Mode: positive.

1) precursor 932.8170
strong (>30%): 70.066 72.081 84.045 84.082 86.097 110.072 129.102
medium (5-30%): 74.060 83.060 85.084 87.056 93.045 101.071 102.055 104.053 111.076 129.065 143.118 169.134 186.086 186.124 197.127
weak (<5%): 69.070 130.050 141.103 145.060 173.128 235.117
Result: Small ions: 129.065 C5H9N2O2+, 102.055 C4H8NO2+, 101.071 C4H9N2O+, 93.045 C5H5N2+, 87.056 C3H7N2O+, 86.097 C5H12N+, 84.082 C5H10N+, 84.045 C4H6NO+, 83.060 C4H7N2+, 74.060 C3H8NO+, 72.081 C4H10N+, 70.066 C4H8N+. No confident formula. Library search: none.

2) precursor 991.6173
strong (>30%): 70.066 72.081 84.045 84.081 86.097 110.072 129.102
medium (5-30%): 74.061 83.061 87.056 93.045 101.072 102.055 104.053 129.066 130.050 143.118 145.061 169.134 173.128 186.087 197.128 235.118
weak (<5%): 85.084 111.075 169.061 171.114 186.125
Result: Small ions: 169.134 C9H17N2O+, 145.061 C5H9N2O3+, 143.118 C7H15N2O+, 130.050 C5H8NO3+, 129.066 C5H9N2O2+, 102.055 C4H8NO2+, 101.072 C4H9N2O+, 93.045 C5H5N2+, 87.056 C3H7N2O+, 86.097 C5H12N+, 84.081 C5H10N+, 83.061 C4H7N2+, 74.061 C3H8NO+, 72.081 C4H10N+, 70.066 C4H8N+. No confident formula. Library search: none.

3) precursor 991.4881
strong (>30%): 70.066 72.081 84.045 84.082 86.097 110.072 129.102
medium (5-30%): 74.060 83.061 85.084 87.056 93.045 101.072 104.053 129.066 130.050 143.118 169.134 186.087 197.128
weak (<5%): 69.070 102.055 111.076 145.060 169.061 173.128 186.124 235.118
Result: Small ions: 169.134 C9H17N2O+, 143.118 C7H15N2O+, 130.050 C5H8NO3+, 129.066 C5H9N2O2+, 101.072 C4H9N2O+, 93.045 C5H5N2+, 87.056 C3H7N2O+, 86.097 C5H12N+, 84.082 C5H10N+, 84.045 C4H6NO+, 83.061 C4H7N2+, 74.060 C3H8NO+, 72.081 C4H10N+, 70.066 C4H8N+. No confident formula. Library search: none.

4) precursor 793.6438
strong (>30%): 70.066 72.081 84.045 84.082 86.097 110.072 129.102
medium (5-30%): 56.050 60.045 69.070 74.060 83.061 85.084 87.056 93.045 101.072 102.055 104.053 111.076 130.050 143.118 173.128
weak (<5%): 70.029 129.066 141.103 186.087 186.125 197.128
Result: Small ions: 143.118 C7H15N2O+, 130.050 C5H8NO3+, 102.055 C4H8NO2+, 101.072 C4H9N2O+, 93.045 C5H5N2+, 87.056 C3H7N2O+, 86.097 C5H12N+, 84.082 C5H10N+, 84.045 C4H6NO+, 83.061 C4H7N2+, 74.060 C3H8NO+, 72.081 C4H10N+, 70.066 C4H8N+, 69.070 C5H9+, 60.045 C2H6NO+, 56.050 C3H6N+. No confident formula. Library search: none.

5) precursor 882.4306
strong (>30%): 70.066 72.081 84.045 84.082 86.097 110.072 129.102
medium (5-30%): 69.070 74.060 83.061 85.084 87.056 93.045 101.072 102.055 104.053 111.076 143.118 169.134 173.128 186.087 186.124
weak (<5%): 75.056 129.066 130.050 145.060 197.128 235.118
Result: Small ions: 169.134 C9H17N2O+, 143.118 C7H15N2O+, 102.055 C4H8NO2+, 101.072 C4H9N2O+, 93.045 C5H5N2+, 87.056 C3H7N2O+, 86.097 C5H12N+, 84.082 C5H10N+, 84.045 C4H6NO+, 83.061 C4H7N2+, 74.060 C3H8NO+, 72.081 C4H10N+, 70.066 C4H8N+, 69.070 C5H9+. No confident formula. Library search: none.

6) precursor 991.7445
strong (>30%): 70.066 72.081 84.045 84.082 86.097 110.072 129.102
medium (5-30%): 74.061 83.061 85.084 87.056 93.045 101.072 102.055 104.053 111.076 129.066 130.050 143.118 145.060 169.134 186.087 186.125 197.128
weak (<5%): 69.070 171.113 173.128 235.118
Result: Small ions: 169.134 C9H17N2O+, 145.060 C5H9N2O3+, 143.118 C7H15N2O+, 130.050 C5H8NO3+, 129.066 C5H9N2O2+, 102.055 C4H8NO2+, 101.072 C4H9N2O+, 93.045 C5H5N2+, 87.056 C3H7N2O+, 86.097 C5H12N+, 84.082 C5H10N+, 84.045 C4H6NO+, 83.061 C4H7N2+, 74.061 C3H8NO+, 72.081 C4H10N+, 70.066 C4H8N+. No confident formula. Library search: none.

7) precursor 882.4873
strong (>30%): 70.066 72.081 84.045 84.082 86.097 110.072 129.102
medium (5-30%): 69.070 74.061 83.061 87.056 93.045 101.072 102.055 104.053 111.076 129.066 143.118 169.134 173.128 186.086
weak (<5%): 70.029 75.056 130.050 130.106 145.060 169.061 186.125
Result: Small ions: 169.134 C9H17N2O+, 143.118 C7H15N2O+, 129.066 C5H9N2O2+, 102.055 C4H8NO2+, 101.072 C4H9N2O+, 93.045 C5H5N2+, 87.056 C3H7N2O+, 86.097 C5H12N+, 83.061 C4H7N2+, 74.061 C3H8NO+, 72.081 C4H10N+, 70.066 C4H8N+, 69.070 C5H9+. No confident formula. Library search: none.

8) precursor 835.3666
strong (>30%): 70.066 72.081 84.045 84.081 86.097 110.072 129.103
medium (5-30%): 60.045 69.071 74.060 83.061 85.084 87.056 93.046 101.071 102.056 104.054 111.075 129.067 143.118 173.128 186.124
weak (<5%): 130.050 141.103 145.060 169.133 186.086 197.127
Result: Small ions: 102.056 C4H8NO2+, 101.071 C4H9N2O+, 87.056 C3H7N2O+, 86.097 C5H12N+, 84.081 C5H10N+, 84.045 C4H6NO+, 83.061 C4H7N2+, 74.060 C3H8NO+, 72.081 C4H10N+, 70.066 C4H8N+, 60.045 C2H6NO+. No confident formula. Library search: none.

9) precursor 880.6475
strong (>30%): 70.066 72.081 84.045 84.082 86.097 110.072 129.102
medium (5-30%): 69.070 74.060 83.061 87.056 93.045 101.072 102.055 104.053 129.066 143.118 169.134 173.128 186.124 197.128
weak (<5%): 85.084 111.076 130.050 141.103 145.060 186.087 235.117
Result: Small ions: 169.134 C9H17N2O+, 129.066 C5H9N2O2+, 102.055 C4H8NO2+, 101.072 C4H9N2O+, 93.045 C5H5N2+, 87.056 C3H7N2O+, 86.097 C5H12N+, 84.082 C5H10N+, 84.045 C4H6NO+, 83.061 C4H7N2+, 74.060 C3H8NO+, 72.081 C4H10N+, 70.066 C4H8N+, 69.070 C5H9+. No confident formula. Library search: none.

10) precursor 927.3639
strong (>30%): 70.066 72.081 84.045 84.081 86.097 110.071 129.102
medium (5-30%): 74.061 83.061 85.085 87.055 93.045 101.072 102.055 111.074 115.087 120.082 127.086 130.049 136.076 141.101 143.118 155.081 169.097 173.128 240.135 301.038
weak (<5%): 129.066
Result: Small ions: 143.118 C7H15N2O+, 136.076 C8H10NO+, 115.087 C5H11N2O+, 110.071 C5H8N3+, 102.055 C4H8NO2+, 101.072 C4H9N2O+, 93.045 C5H5N2+, 87.055 C3H7N2O+, 86.097 C5H12N+, 84.081 C5H10N+, 84.045 C4H6NO+, 83.061 C4H7N2+, 74.061 C3H8NO+, 72.081 C4H10N+, 70.066 C4H8N+. No confident formula. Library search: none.

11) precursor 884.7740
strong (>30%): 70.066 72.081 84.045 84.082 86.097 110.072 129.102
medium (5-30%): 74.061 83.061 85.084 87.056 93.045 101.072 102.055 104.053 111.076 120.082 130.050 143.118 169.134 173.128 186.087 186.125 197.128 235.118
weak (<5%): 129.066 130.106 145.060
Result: Small ions: 169.134 C9H17N2O+, 143.118 C7H15N2O+, 130.050 C5H8NO3+, 102.055 C4H8NO2+, 101.072 C4H9N2O+, 93.045 C5H5N2+, 87.056 C3H7N2O+, 86.097 C5H12N+, 84.045 C4H6NO+, 83.061 C4H7N2+, 74.061 C3H8NO+, 72.081 C4H10N+, 70.066 C4H8N+. No confident formula. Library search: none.

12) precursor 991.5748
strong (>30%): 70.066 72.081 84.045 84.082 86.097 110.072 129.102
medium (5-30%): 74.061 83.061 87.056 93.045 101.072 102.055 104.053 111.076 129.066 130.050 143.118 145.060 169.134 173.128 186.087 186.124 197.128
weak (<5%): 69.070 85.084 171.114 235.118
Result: Small ions: 169.134 C9H17N2O+, 145.060 C5H9N2O3+, 143.118 C7H15N2O+, 130.050 C5H8NO3+, 129.066 C5H9N2O2+, 102.055 C4H8NO2+, 101.072 C4H9N2O+, 93.045 C5H5N2+, 87.056 C3H7N2O+, 86.097 C5H12N+, 84.082 C5H10N+, 84.045 C4H6NO+, 83.061 C4H7N2+, 74.061 C3H8NO+, 72.081 C4H10N+, 70.066 C4H8N+. No confident formula. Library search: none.

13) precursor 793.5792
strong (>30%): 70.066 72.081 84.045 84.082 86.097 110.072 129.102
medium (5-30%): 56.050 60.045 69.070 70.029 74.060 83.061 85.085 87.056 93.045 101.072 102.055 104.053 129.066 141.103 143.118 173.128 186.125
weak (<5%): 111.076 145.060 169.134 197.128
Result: Small ions: 143.118 C7H15N2O+, 129.066 C5H9N2O2+, 102.055 C4H8NO2+, 101.072 C4H9N2O+, 93.045 C5H5N2+, 87.056 C3H7N2O+, 86.097 C5H12N+, 84.082 C5H10N+, 84.045 C4H6NO+, 83.061 C4H7N2+, 74.060 C3H8NO+, 72.081 C4H10N+, 70.066 C4H8N+, 70.029 C3H4NO+, 69.070 C5H9+, 60.045 C2H6NO+, 56.050 C3H6N+. No confident formula. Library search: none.

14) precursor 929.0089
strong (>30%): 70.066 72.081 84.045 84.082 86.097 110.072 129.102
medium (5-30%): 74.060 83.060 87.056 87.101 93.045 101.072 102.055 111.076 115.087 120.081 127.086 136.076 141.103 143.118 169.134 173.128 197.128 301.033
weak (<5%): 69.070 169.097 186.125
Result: Small ions: 169.134 C9H17N2O+, 143.118 C7H15N2O+, 115.087 C5H11N2O+, 102.055 C4H8NO2+, 101.072 C4H9N2O+, 93.045 C5H5N2+, 87.056 C3H7N2O+, 86.097 C5H12N+, 84.082 C5H10N+, 84.045 C4H6NO+, 83.060 C4H7N2+, 74.060 C3H8NO+, 72.081 C4H10N+, 70.066 C4H8N+. No confident formula. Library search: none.

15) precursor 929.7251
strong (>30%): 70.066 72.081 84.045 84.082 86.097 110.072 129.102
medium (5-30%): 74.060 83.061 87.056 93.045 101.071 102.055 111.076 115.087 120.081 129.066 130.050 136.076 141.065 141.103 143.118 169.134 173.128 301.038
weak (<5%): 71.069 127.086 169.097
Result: Small ions: 169.134 C9H17N2O+, 143.118 C7H15N2O+, 141.065 C6H9N2O2+, 136.076 C8H10NO+, 130.050 C5H8NO3+, 129.066 C5H9N2O2+, 115.087 C5H11N2O+, 102.055 C4H8NO2+, 101.071 C4H9N2O+, 93.045 C5H5N2+, 87.056 C3H7N2O+, 86.097 C5H12N+, 84.082 C5H10N+, 84.045 C4H6NO+, 83.061 C4H7N2+, 74.060 C3H8NO+, 72.081 C4H10N+, 70.066 C4H8N+. No confident formula. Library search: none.

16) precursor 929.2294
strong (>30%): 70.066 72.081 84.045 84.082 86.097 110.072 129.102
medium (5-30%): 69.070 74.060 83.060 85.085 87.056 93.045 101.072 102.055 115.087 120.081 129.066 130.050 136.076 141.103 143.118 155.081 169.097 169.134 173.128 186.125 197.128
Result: Small ions: 169.134 C9H17N2O+, 143.118 C7H15N2O+, 136.076 C8H10NO+, 130.050 C5H8NO3+, 129.066 C5H9N2O2+, 115.087 C5H11N2O+, 102.055 C4H8NO2+, 101.072 C4H9N2O+, 93.045 C5H5N2+, 87.056 C3H7N2O+, 86.097 C5H12N+, 84.082 C5H10N+, 84.045 C4H6NO+, 83.060 C4H7N2+, 74.060 C3H8NO+, 72.081 C4H10N+, 70.066 C4H8N+, 69.070 C5H9+. No confident formula. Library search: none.

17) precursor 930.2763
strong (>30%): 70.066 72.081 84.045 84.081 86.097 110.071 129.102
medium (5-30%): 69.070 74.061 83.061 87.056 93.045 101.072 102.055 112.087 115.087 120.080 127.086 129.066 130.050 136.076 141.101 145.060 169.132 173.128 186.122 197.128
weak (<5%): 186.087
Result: Small ions: 145.060 C5H9N2O3+, 136.076 C8H10NO+, 130.050 C5H8NO3+, 129.066 C5H9N2O2+, 115.087 C5H11N2O+, 112.087 C5H10N3+, 110.071 C5H8N3+, 102.055 C4H8NO2+, 101.072 C4H9N2O+, 93.045 C5H5N2+, 86.097 C5H12N+, 84.081 C5H10N+, 84.045 C4H6NO+, 83.061 C4H7N2+, 74.061 C3H8NO+, 72.081 C4H10N+, 70.066 C4H8N+, 69.070 C5H9+. No confident formula. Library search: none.

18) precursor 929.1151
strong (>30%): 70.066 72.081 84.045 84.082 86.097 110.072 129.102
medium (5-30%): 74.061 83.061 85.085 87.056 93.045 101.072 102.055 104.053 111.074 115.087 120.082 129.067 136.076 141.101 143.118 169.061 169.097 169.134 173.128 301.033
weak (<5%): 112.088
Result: Small ions: 169.134 C9H17N2O+, 169.061 C7H9N2O3+, 143.118 C7H15N2O+, 136.076 C8H10NO+, 115.087 C5H11N2O+, 102.055 C4H8NO2+, 101.072 C4H9N2O+, 93.045 C5H5N2+, 87.056 C3H7N2O+, 86.097 C5H12N+, 83.061 C4H7N2+, 74.061 C3H8NO+, 72.081 C4H10N+, 70.066 C4H8N+. No confident formula. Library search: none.

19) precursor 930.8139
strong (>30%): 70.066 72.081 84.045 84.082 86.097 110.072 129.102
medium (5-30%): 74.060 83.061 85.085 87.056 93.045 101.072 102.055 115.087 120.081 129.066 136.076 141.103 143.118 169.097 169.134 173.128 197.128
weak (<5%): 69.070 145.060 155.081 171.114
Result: Small ions: 169.134 C9H17N2O+, 143.118 C7H15N2O+, 136.076 C8H10NO+, 129.066 C5H9N2O2+, 115.087 C5H11N2O+, 102.055 C4H8NO2+, 101.072 C4H9N2O+, 93.045 C5H5N2+, 87.056 C3H7N2O+, 86.097 C5H12N+, 84.082 C5H10N+, 84.045 C4H6NO+, 83.061 C4H7N2+, 74.060 C3H8NO+, 72.081 C4H10N+, 70.066 C4H8N+. No confident formula. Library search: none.

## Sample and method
Species named by the depositors: Rattus norvegicus
Acquired on: Thermo Q Exactive HF-X Orbitrap
Preparation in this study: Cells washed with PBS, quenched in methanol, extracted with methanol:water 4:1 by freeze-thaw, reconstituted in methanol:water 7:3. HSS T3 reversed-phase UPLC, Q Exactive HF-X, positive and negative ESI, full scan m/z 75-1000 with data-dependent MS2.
Method: positive ion mode, reversed phase HSS T3
This injection: chromatography: Reversed phase; ACQUITY UPLC HSS T3 (100 x 2.1mm,1.8um); material: Rat H9C2 cell line
Project: The metabolic effects of succinylation and desuccinylation of HADHB at lysine 292
